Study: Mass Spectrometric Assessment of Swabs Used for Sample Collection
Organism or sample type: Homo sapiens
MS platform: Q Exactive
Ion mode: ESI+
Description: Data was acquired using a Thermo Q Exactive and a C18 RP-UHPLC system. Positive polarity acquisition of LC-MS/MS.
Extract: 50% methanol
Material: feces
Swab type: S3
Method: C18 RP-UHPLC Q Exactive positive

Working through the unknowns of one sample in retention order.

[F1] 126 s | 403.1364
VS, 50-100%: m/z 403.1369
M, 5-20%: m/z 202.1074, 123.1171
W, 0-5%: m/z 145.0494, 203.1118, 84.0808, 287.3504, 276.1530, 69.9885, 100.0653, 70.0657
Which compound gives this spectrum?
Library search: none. Formula: undetermined. By mass alone: 123.1171 C9H15+, 84.0808 C5H10N+, 70.0657 C4H8N+.

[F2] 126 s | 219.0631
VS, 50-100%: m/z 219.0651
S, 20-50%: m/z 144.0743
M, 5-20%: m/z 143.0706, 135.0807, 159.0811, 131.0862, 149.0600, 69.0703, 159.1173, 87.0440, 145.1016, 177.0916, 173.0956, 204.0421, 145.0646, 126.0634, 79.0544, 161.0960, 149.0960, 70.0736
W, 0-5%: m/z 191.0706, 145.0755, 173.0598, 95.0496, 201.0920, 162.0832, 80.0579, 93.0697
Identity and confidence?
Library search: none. Formula: undetermined. By mass alone: 143.0706 C7H11O3+, 135.0807 C9H11O+, 95.0496 C6H7O+, 93.0697 C7H9+, 87.0440 C4H7O2+, 79.0544 C6H7+, 69.0703 C5H9+.

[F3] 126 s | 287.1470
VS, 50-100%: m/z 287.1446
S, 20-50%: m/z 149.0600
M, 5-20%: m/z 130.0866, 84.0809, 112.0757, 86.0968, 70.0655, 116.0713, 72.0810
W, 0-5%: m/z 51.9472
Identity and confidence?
Best ion formula, uncertain: C17H20NO3+. The selected precursor is its M+1 isotope peak.

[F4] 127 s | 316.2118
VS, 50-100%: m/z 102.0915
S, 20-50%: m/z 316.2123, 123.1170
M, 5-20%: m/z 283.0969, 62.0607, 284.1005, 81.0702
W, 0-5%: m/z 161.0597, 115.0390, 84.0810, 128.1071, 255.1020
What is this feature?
Ion C16H30NO5+, likely [M+H]+ of C16H29NO5; structure open. Class: Fatty Acyls.
Possible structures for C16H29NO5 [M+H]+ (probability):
- COC(=O)CCC(=O)OCCN1C(C)(C)CC(O)CC1(C)C, p=0.11
- CC1(C)CC(OC(=O)CCCC(=O)O)CC(C)(C)N1CCO (in silico), p=0.03
- COC(=O)CCC(=O)OC1CC(C)(C)N(CCO)C(C)(C)C1 (in silico), p=0.03
- none of these, p=0.83
Peak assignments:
- 62.0607 C2H8NO+
- 81.0702 C6H9+
- 102.0915 C5H12NO+
- 115.0390 C5H7O3+
- 123.1170 C9H15+
- 161.0597 C10H9O2+
- 316.2123 precursor

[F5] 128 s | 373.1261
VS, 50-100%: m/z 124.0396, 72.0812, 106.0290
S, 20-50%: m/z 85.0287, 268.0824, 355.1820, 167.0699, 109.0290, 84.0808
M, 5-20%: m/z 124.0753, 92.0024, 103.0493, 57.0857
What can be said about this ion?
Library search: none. Formula: undetermined. By mass alone: 124.0396 C6H6NO2+, 109.0290 C6H5O2+, 85.0287 C4H5O2+, 84.0808 C5H10N+, 72.0812 C4H10N+. Commonly read as 84.0808 (lysine or pipecolate immonium), though other structures fit.

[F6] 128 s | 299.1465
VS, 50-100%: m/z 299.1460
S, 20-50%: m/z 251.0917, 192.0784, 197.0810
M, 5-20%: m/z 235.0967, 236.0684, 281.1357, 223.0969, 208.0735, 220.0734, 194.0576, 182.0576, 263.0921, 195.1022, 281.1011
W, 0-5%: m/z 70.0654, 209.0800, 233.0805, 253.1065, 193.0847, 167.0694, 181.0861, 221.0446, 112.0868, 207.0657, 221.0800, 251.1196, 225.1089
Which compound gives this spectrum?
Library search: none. Formula: undetermined. Mass differences fit H2O to 281.1357. By mass alone: 112.0868 C5H10N3+, 70.0654 C4H8N+.

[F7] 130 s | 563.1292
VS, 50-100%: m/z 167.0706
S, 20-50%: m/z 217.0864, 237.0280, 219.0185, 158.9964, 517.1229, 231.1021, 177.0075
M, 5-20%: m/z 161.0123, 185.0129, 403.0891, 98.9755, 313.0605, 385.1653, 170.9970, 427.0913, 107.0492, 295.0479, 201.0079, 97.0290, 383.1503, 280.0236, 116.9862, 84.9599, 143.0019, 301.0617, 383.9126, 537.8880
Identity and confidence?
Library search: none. Formula: undetermined. By mass alone: 107.0492 C7H7O+, 97.0290 C5H5O2+.

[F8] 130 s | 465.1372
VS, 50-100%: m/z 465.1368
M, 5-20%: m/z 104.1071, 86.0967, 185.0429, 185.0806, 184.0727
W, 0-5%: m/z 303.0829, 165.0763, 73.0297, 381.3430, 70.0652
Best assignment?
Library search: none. Formula: undetermined. By mass alone: 165.0763 C6H13O5+, 104.1071 C5H14NO+, 86.0967 C5H12N+, 70.0652 C4H8N+. Commonly read as 104.1071 (choline), 70.0652 (proline immonium), though other structures fit.

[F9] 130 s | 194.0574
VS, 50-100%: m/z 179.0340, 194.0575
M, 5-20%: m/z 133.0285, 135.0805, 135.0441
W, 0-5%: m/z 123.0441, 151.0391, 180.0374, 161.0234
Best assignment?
Reads as calcium adduct ion (CaC4H14N2O4+).

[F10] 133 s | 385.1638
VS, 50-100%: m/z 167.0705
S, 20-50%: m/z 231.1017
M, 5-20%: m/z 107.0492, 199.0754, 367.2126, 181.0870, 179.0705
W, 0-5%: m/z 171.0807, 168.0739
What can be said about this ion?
Ion C22H25O6+, likely [M+H]+ of C22H24O6; structure open.
Peak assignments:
- 107.0492 C7H7O+
- 167.0705 C9H11O3+
- 171.0807 C12H11O+
- 179.0705 C10H11O3+
- 181.0870 C10H13O3+
- 199.0754 C13H11O2+
- 231.1017 C14H15O3+

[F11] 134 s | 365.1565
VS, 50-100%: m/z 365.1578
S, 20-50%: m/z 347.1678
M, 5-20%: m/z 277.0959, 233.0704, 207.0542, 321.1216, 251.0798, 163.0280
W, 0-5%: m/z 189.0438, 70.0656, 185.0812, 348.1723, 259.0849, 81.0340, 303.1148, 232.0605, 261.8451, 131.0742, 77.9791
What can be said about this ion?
Ion formula C14H30KO8+; adduct and structure open. Another ion of the same compound would help confirm this.

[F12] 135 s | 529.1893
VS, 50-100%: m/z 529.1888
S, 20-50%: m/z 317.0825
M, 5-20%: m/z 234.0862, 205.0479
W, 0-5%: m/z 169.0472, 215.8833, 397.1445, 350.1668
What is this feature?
Best ion formula, uncertain: C22H34NaO13+. A better scan would help confirm this.
Peak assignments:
- 169.0472 C6H10NaO4+
- 205.0479 C9H10NaO4+
- 234.0862 C11H15NaO4+•
- 529.1888 precursor

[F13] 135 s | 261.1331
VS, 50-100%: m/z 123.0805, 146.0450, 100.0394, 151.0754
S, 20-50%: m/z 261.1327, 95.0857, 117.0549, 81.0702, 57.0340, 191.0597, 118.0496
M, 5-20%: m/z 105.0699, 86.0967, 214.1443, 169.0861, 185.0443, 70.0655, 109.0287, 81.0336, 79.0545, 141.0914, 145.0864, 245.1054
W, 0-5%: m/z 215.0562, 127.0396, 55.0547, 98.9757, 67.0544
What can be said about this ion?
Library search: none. Formula: undetermined. Mass differences fit C6H12O6 to 81.0702. By mass alone: 145.0864 C7H13O3+, 141.0914 C8H13O2+, 123.0805 C8H11O+, 117.0549 C5H9O3+, 100.0394 C4H6NO2+, 95.0857 C7H11+, 86.0967 C5H12N+, 81.0702 C6H9+, 81.0336 C5H5O+, 79.0545 C6H7+, 70.0655 C4H8N+, 57.0340 C3H5O+.

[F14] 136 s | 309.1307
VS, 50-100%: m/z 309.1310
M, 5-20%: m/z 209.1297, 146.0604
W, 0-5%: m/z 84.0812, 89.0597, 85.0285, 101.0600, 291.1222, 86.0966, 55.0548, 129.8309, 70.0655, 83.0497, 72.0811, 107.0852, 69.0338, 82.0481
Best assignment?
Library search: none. Formula: undetermined. By mass alone: 107.0852 C8H11+, 101.0600 C5H9O2+, 89.0597 C4H9O2+, 86.0966 C5H12N+, 85.0285 C4H5O2+, 84.0812 C5H10N+, 83.0497 C5H7O+, 72.0811 C4H10N+, 70.0655 C4H8N+, 69.0338 C4H5O+, 55.0548 C4H7+. Commonly read as 89.0597 (polyethylene glycol unit), 86.0966 (leucine or isoleucine immonium), 84.0812 (lysine or pipecolate immonium), though other structures fit.

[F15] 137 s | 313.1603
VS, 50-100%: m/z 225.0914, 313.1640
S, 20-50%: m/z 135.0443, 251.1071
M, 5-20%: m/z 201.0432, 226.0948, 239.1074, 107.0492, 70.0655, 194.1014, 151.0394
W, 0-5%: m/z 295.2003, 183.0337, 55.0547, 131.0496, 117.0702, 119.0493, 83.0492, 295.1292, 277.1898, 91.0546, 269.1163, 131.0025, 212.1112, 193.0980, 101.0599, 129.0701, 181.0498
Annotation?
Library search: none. Formula: undetermined. By mass alone: 107.0492 C7H7O+, 70.0655 C4H8N+.

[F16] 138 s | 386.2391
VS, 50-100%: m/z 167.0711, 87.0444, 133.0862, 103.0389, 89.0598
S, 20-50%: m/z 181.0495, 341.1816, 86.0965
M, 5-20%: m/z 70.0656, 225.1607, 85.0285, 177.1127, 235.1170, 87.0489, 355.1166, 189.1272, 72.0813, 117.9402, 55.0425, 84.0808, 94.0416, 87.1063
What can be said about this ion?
Best ion formula, uncertain: C16H36NO9+. A better scan would help confirm this.
Peak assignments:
- 85.0285 C4H5O2+
- 87.0444 C4H7O2+
- 89.0598 C4H9O2+
- 103.0389 C4H7O3+
- 133.0862 C6H13O3+
- 167.0711 C9H11O3+
- 177.1127 C8H17O4+
- 181.0495 C9H9O4+
- 189.1272 C13H17O+
- 341.1816 C14H29O9+ (loss of C2H7N)

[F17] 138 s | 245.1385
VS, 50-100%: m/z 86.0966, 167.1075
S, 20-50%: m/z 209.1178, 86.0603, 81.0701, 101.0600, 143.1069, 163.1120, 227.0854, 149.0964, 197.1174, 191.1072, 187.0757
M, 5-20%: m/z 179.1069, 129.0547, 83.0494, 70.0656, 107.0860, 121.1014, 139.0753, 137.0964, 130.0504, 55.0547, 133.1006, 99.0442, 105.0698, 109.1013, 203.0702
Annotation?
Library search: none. Formula: undetermined. Mass differences fit 2 H2O to 209.1178, 3 H2O to 191.1072. By mass alone: 167.1075 C10H15O2+, 143.1069 C8H15O2+, 137.0964 C9H13O+, 129.0547 C6H9O3+, 121.1014 C9H13+, 109.1013 C8H13+, 107.0860 C8H11+, 101.0600 C5H9O2+, 99.0442 C5H7O2+, 86.0966 C5H12N+, 86.0603 C4H8NO+, 83.0494 C5H7O+, 81.0701 C6H9+, 70.0656 C4H8N+, 55.0547 C4H7+. Commonly read as 86.0966 (leucine or isoleucine immonium), though other structures fit.

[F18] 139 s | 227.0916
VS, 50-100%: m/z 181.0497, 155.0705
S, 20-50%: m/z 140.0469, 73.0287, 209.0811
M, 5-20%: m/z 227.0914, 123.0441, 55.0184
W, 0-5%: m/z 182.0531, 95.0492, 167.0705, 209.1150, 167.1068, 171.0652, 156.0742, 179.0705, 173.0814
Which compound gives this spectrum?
[M+H]+ of C11H14O5, probably COc1cc(C(=O)CCO)cc(OC)c1O. Class: Organooxygen compounds.
Possible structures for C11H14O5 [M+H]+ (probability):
- COc1cc(C(=O)CCO)cc(OC)c1O, p=0.73
- none of these, p=0.27
Peak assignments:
- 55.0184 C3H3O+
- 73.0287 C3H5O2+
- 123.0441 C7H7O2+
- 140.0469 C7H8O3+•
- 155.0705 C8H11O3+ (piece *c1cc(OC)c(O)c(OC)c1)
- 181.0497 C9H9O4+ (loss of C2H6O)
- 209.0811 C11H13O4+ (loss of H2O)
- 227.0914 precursor

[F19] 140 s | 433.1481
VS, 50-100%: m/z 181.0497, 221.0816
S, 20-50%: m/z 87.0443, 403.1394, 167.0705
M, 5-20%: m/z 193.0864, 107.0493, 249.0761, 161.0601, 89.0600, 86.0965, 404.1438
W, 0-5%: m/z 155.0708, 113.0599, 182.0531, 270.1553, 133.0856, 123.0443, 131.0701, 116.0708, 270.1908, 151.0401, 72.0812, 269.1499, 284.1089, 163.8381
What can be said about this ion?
Ion C22H25O9+, likely [M+H]+ of C22H24O9; structure open.
Possible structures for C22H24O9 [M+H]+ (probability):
- C=C(C(=O)c1cc(OC)c(O)c(OC)c1)C(CO)C(=O)c1cc(OC)c(O)c(OC)c1, p=0.18
- COc1cc(C2OC(=O)C3C(c4cc(OC)c(O)c(OC)c4)OCC23)cc(OC)c1O (in silico), p=0.09
- none of these, p=0.73
Peak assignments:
- 87.0443 C4H7O2+
- 89.0600 C4H9O2+
- 107.0493 C7H7O+
- 113.0599 C6H9O2+
- 155.0708 C8H11O3+
- 161.0601 C10H9O2+
- 167.0705 C9H11O3+
- 181.0497 C9H9O4+
- 193.0864 C11H13O3+
- 221.0816 C12H13O4+
- 249.0761 C13H13O5+
- 403.1394 C21H23O8+ (loss of CH2O)
